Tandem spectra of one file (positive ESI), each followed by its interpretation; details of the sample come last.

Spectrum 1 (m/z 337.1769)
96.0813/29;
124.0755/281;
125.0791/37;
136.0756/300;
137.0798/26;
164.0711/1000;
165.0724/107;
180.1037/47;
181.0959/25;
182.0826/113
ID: Tentative composition C17H25N2O5+. Estimated probability 0.54. tR 248 s.
Peak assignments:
m/z 164.0711 C9H10NO2+
m/z 136.0756 C8H10NO+
m/z 124.0755 C7H10NO+

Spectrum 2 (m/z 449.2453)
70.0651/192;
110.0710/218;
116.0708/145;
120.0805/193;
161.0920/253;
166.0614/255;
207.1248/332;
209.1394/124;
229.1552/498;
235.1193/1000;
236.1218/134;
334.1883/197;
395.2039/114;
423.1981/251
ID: Probably not a sample metabolite as such: magnesium adduct ion, MgC17H37N4O8+. Estimated probability 0.81. tR 238 s.

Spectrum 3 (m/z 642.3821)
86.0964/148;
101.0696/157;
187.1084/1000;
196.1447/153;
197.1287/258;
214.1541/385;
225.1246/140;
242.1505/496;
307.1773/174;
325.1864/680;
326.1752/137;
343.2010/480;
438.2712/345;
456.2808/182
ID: Likely formula C29H51N7O9 ([M+H]+, ion C29H52N7O9+). A better scan would help confirm this. Estimated probability 0.85. tR 228 s.
Peak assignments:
m/z 456.2808 C21H38N5O6+
m/z 343.2010 C20H27N2O3+
m/z 326.1752 C20H24NO3+
m/z 307.1773 C15H23N4O3+
m/z 242.1505 C11H20N3O3+
m/z 225.1246 C11H17N2O3+
m/z 197.1287 C10H17N2O2+
m/z 196.1447 C10H18N3O+
m/z 187.1084 C8H15N2O3+
m/z 86.0964 C5H12N+

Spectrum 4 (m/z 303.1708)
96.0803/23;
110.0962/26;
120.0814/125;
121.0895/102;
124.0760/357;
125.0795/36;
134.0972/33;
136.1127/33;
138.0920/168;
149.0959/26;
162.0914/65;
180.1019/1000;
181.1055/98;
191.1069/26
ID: Tentative composition C17H23N2O3+. Estimated probability 0.53. tR 236 s.
Peak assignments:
m/z 180.1019 C10H14NO2+
m/z 162.0914 C10H12NO+
m/z 138.0920 C8H12NO+
m/z 124.0760 C7H10NO+
m/z 121.0895 C8H11N+•
m/z 120.0814 C8H10N+

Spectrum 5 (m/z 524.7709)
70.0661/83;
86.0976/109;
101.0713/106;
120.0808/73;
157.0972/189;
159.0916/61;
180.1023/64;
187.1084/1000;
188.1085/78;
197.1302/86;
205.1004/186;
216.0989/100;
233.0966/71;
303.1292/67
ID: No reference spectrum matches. Formula: undetermined. Low-mass fragments fit 159.0916 C10H11N2+, 157.0972 C7H13N2O2+, 120.0808 C8H10N+, 101.0713 C4H9N2O+. tR 234 s.

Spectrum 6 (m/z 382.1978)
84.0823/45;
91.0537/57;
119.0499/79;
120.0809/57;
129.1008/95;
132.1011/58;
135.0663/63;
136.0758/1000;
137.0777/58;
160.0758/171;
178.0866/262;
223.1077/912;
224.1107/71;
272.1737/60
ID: Tentatively Ser-Tyr-Ile, CCC(C)C(NC(=O)C(Cc1ccc(O)cc1)NC(=O)C(N)CO)C(=O)O or a related isomer (C18H27N3O6, [M+H]+). Estimated probability 0.51. tR 204 s.
Peak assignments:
m/z 223.1077 C11H15N2O3+
m/z 178.0866 C10H12NO2+
m/z 160.0758 C10H10NO+
m/z 136.0758 C8H10NO+
m/z 132.1011 C6H14NO2+
m/z 120.0809 C8H10N+
m/z 119.0499 C8H7O+
m/z 91.0537 C7H7+
Ranked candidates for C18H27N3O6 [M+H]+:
0.17 Ser-Tyr-Ile, CCC(C)C(NC(=O)C(Cc1ccc(O)cc1)NC(=O)C(N)CO)C(=O)O
0.13 Ser-Tyr-Leu, CC(C)CC(NC(=O)C(Cc1ccc(O)cc1)NC(=O)C(N)CO)C(=O)O
0.70 other

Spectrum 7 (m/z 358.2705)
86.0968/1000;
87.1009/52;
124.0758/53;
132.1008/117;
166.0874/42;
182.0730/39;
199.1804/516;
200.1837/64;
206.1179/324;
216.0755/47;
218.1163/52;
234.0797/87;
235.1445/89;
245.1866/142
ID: Tentative composition C18H36N3O4+. Estimated probability 0.75. tR 242 s.
Peak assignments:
m/z 245.1866 C12H25N2O3+
m/z 199.1804 C11H23N2O+
m/z 124.0758 C7H10NO+
m/z 86.0968 C5H12N+

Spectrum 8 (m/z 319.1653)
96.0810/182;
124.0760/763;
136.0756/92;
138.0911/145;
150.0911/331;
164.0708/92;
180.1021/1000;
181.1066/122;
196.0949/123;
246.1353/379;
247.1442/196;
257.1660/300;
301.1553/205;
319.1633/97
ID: Tentative composition C17H23N2O4+. Estimated probability 0.69. tR 236 s.
Peak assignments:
m/z 319.1633 C17H23N2O4+ (precursor)
m/z 301.1553 C17H21N2O3+ (loss of H2O)
m/z 257.1660 C16H21N2O+ (loss of CH2O3)
m/z 247.1442 C14H19N2O2+ (loss of C3H4O2)
m/z 180.1021 C10H14NO2+
m/z 164.0708 C9H10NO2+
m/z 150.0911 C9H12NO+
m/z 138.0911 C8H12NO+
m/z 136.0756 C8H10NO+
m/z 124.0760 C7H10NO+
m/z 96.0810 C6H10N+

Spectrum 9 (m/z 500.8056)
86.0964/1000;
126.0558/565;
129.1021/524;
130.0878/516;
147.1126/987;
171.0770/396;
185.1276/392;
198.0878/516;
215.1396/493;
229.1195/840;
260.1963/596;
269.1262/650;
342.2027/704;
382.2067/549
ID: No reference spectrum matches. Formula: undetermined. Low-mass fragments fit 171.0770 C7H11N2O3+, 147.1126 C6H15N2O2+, 129.1021 C6H13N2O+, 86.0964 C5H12N+. tR 244 s.

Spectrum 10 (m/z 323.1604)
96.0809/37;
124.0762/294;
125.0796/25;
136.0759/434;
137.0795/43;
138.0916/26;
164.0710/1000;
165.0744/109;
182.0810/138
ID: Tentative composition C16H23N2O5+. Estimated probability 0.51. tR 223 s.
Peak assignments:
m/z 182.0810 C9H12NO3+
m/z 164.0710 C9H10NO2+
m/z 136.0759 C8H10NO+
m/z 124.0762 C7H10NO+

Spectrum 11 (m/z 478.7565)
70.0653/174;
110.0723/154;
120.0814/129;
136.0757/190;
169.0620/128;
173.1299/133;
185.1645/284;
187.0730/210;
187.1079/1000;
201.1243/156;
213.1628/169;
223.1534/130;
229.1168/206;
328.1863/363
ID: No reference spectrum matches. Formula: undetermined. Low-mass fragments fit 136.0757 C8H10NO+, 120.0814 C8H10N+, 70.0653 C4H8N+. tR 205 s.

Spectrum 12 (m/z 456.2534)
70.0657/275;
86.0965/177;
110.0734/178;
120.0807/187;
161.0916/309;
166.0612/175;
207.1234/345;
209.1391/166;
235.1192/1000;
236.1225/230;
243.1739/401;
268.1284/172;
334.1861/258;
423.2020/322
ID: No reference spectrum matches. Formula: undetermined. Low-mass fragments fit 161.0916 C6H13N2O3+, 120.0807 C8H10N+, 86.0965 C5H12N+, 70.0657 C4H8N+. tR 255 s.

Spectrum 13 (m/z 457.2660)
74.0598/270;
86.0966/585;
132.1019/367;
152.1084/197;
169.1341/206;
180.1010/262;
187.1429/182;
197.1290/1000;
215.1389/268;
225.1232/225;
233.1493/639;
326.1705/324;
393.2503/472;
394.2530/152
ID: Likely formula C21H36N4O7 ([M+H]+, ion C21H37N4O7+). Estimated probability 0.75. tR 251 s.
Peak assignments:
m/z 393.2503 C20H33N4O4+ (loss of CH2O2 + H2O)
m/z 326.1705 C15H24N3O5+
m/z 233.1493 C10H21N2O4+
m/z 225.1232 C11H17N2O3+
m/z 215.1389 C10H19N2O3+
m/z 197.1290 C10H17N2O2+
m/z 180.1010 C8H12N4O+•
m/z 169.1341 C9H17N2O+
m/z 132.1019 C6H14NO2+
m/z 86.0966 C5H12N+
m/z 74.0598 C3H8NO+

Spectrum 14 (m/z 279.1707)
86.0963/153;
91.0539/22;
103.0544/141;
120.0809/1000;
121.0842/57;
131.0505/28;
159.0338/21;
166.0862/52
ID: Tentatively H-Phe-Leu-OH, CC(C)CC(NC(=O)C(N)Cc1ccccc1)C(=O)O or a related isomer (C15H22N2O3, [M+H]+). Likely class: Carboxylic acids and derivatives. Estimated probability 0.54. tR 216 s.
Peak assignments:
m/z 166.0862 C9H12NO2+
m/z 120.0809 C8H10N+
m/z 103.0544 C8H7+
m/z 86.0963 C5H12N+

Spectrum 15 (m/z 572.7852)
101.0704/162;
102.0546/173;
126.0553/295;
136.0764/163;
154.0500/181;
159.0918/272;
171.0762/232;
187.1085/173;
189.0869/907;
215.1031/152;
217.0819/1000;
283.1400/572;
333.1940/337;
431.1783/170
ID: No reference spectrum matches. Formula: undetermined. Low-mass fragments fit 171.0762 C7H11N2O3+, 159.0918 C10H11N2+, 154.0500 C7H8NO3+, 136.0764 C8H10NO+, 126.0553 C6H8NO2+, 102.0546 C4H8NO2+, 101.0704 C4H9N2O+. tR 213 s.

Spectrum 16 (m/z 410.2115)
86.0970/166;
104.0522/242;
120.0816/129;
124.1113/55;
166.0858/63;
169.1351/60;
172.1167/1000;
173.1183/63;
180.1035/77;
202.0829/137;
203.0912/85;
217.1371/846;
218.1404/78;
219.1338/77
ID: The ion is C20H32N3O4S+. Estimated probability 1.00. tR 240 s.
Peak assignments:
m/z 219.1338 C9H19N2O4+
m/z 217.1371 C10H21N2OS+
m/z 202.0829 C7H12N3O4+
m/z 166.0858 C9H12NO2+
m/z 124.1113 C8H14N+
m/z 120.0816 C8H10N+
m/z 104.0522 C4H10NS+
m/z 86.0970 C5H12N+

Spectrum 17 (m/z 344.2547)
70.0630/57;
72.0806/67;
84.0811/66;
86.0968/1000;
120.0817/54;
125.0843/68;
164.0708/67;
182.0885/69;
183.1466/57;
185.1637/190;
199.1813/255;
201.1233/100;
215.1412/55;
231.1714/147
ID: Tentatively Leu-Leu-Val, CC(C)CC(N)C(=O)NC(CC(C)C)C(=O)NC(C(=O)O)C(C)C or a related isomer (C17H33N3O4, [M+H]+). Estimated probability 0.51. tR 225 s.
Peak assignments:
m/z 231.1714 C11H23N2O3+
m/z 201.1233 C9H17N2O3+
m/z 199.1813 C11H23N2O+
m/z 164.0708 C9H10NO2+
m/z 120.0817 C8H10N+
m/z 86.0968 C5H12N+
m/z 84.0811 C5H10N+
m/z 72.0806 C4H10N+

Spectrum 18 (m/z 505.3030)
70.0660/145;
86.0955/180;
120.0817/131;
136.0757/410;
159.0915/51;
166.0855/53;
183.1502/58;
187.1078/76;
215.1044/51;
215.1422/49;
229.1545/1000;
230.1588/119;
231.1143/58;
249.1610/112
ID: Tentatively CCC(C)C(NC(=O)C1CCCN1C(=O)C(NC(=O)C(N)Cc1ccc(O)cc1)C(C)CC)C(=O)O or a related isomer (C26H40N4O6, [M+H]+). Estimated probability 0.52. tR 233 s.
Peak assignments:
m/z 249.1610 C14H21N2O2+
m/z 229.1545 C11H21N2O3+
m/z 187.1078 C8H15N2O3+
m/z 183.1502 C10H19N2O+
m/z 159.0915 C10H11N2+
m/z 136.0757 C8H10NO+
m/z 120.0817 C8H10N+
m/z 70.0660 C4H8N+

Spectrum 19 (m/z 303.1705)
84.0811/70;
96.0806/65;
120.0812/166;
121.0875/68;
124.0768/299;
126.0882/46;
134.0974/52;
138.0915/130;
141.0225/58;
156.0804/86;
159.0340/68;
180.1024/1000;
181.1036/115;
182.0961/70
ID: Tentative composition C17H23N2O3+. Estimated probability 0.53. tR 212 s.
Peak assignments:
m/z 182.0961 C13H12N+
m/z 180.1024 C10H14NO2+
m/z 156.0804 C11H10N+
m/z 138.0915 C8H12NO+
m/z 134.0974 C9H12N+
m/z 124.0768 C7H10NO+
m/z 120.0812 C8H10N+
m/z 96.0806 C6H10N+
m/z 84.0811 C5H10N+

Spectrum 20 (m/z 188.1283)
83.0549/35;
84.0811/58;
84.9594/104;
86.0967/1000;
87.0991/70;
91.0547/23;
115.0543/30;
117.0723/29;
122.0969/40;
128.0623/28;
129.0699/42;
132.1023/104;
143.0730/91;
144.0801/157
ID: Likely formula C9H17NO3 ([M+H]+, ion C9H18NO3+). A better scan would help confirm this. Estimated probability 0.81. tR 231 s.
Peak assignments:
m/z 132.1023 C6H14NO2+ (loss of C3H4O)
m/z 122.0969 C8H12N+ (loss of CH6O3)
m/z 86.0967 C5H12N+
m/z 84.0811 C5H10N+

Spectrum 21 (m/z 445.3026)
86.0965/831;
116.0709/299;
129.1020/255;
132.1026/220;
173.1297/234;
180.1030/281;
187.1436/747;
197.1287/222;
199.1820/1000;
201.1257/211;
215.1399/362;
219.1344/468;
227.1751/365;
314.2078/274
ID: Likely formula C21H40N4O6 ([M+H]+, ion C21H41N4O6+). Estimated probability 0.97. tR 223 s.
Peak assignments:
m/z 314.2078 C15H28N3O4+
m/z 227.1751 C12H23N2O2+
m/z 219.1344 C9H19N2O4+
m/z 215.1399 C10H19N2O3+
m/z 201.1257 C12H15N3+•
m/z 197.1287 C10H17N2O2+
m/z 187.1436 C9H19N2O2+
m/z 180.1030 C10H14NO2+
m/z 132.1026 C6H14NO2+
m/z 129.1020 C6H13N2O+
m/z 116.0709 C5H10NO2+
m/z 86.0965 C5H12N+

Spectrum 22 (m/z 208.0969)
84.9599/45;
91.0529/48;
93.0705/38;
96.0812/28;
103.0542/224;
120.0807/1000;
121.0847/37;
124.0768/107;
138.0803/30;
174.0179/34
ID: Likely N-acetylphenylalanine, CC(=O)NC(Cc1ccccc1)C(=O)O (C11H13NO3, [M+H]+). Estimated probability 0.88. tR 223 s.
Peak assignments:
m/z 120.0807 C8H10N+ phenylalanine immonium
m/z 103.0542 C8H7+
Ranked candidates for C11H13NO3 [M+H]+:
0.88 N-acetylphenylalanine, CC(=O)NC(Cc1ccccc1)C(=O)O
0.12 other

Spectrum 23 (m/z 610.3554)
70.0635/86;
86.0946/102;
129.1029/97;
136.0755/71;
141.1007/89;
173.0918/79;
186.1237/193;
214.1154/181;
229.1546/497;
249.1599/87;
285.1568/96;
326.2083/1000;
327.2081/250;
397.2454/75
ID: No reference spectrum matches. Formula: undetermined. Low-mass fragments fit 173.0918 C7H13N2O3+, 136.0755 C8H10NO+, 129.1029 C6H13N2O+. tR 220 s.

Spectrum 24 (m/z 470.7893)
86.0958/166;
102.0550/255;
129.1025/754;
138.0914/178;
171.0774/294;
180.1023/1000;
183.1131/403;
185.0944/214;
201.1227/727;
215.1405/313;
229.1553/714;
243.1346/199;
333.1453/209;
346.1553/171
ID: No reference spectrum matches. Formula: undetermined. Low-mass fragments fit 138.0914 C8H12NO+, 129.1025 C6H13N2O+, 102.0550 C4H8NO2+. tR 241 s.

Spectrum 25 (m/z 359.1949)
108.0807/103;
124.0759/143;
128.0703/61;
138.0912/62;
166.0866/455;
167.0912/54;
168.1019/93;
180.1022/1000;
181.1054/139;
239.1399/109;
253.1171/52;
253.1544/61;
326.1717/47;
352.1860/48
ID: Possibly a dimer of the ion at 180.1022. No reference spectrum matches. Formula: undetermined. Low-mass fragments fit 166.0866 C9H12NO2+, 138.0912 C8H12NO+, 124.0759 C7H10NO+, 108.0807 C7H10N+. tR 208 s.

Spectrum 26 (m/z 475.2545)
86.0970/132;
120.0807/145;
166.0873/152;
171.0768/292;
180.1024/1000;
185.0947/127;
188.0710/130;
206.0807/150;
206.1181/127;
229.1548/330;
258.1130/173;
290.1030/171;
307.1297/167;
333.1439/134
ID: Likely formula C22H36N4O6 ([M+Na]+, ion C22H36N4NaO6+). Likely class: Peptidomimetics. Another ion of the same compound would help confirm this. Estimated probability 0.87. tR 246 s.
Peak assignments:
m/z 333.1439 C17H21N2O5+
m/z 307.1297 C15H19N2O5+
m/z 290.1030 C15H16NO5+
m/z 258.1130 C15H16NO3+
m/z 229.1548 C11H21N2O3+
m/z 206.1181 C12H16NO2+
m/z 206.0807 C11H12NO3+
m/z 188.0710 C11H10NO2+
m/z 180.1024 C10H14NO2+
m/z 171.0768 C7H11N2O3+
m/z 166.0873 C9H12NO2+
m/z 120.0807 C8H10N+
m/z 86.0970 C5H12N+

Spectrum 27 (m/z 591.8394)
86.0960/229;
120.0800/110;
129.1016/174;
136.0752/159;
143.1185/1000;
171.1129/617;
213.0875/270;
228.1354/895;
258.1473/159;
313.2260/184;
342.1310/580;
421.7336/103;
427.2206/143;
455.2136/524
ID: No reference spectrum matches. Formula: undetermined. Low-mass fragments fit 171.1129 C8H15N2O2+, 143.1185 C7H15N2O+, 86.0960 C5H12N+. tR 233 s.

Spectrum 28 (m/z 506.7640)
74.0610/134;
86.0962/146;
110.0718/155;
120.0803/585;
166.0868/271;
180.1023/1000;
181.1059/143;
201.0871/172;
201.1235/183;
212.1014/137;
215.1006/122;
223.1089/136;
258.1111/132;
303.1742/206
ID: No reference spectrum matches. Formula: undetermined. Low-mass fragments fit 166.0868 C9H12NO2+, 86.0962 C5H12N+. tR 241 s.

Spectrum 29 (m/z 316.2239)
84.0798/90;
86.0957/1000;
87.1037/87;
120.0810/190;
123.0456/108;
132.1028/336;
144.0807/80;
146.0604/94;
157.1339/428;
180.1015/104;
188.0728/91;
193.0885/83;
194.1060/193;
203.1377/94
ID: Likely formula C15H29N3O4 ([M+H]+, ion C15H30N3O4+). A better scan would help confirm this. Estimated probability 0.87. tR 220 s.
Peak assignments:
m/z 157.1339 C8H17N2O+
m/z 146.0604 C9H8NO+
m/z 144.0807 C10H10N+
m/z 132.1028 C6H14NO2+
m/z 120.0810 C8H10N+
m/z 86.0957 C5H12N+
Ranked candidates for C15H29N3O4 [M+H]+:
0.11 Leu-Ala-Leu, CC(C)CC(N)C(=O)NC(C)C(=O)NC(CC(C)C)C(=O)O
0.89 other

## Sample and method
Organism: Acinonyx jubatus
Instrument: maXis
Method: C18 positive ESI maXis
Material: feces
Time: DAY 20
Health: healthy
Title: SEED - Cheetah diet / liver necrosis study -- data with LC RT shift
